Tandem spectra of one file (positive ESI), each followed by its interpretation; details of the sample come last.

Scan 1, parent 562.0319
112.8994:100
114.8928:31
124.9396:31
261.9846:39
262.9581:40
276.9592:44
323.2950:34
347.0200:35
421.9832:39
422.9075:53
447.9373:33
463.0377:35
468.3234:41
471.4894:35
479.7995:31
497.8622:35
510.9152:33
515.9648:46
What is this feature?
Reads as inorganic or metal-containing ion. RT = 0.3 min

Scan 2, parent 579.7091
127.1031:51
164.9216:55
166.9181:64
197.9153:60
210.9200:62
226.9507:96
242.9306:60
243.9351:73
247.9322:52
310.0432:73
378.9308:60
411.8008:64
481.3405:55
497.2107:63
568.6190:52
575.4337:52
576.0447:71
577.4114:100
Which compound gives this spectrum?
Reads as inorganic or metal-containing ion. RT = 9.6 min

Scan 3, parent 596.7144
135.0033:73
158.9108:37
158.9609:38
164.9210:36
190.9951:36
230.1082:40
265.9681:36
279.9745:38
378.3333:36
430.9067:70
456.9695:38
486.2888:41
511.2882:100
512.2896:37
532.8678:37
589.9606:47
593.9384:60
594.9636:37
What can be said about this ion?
Reads as inorganic or metal-containing ion. RT = 9.4 min

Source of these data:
Sample origin: Homo sapiens
Instrument: maXis
Run details: method: electrospray ionization (positive), C18 reverse phase, maXis Impact; material: skin swab; extract: ethanol-water (1:1); clinical group: healthy
Dataset: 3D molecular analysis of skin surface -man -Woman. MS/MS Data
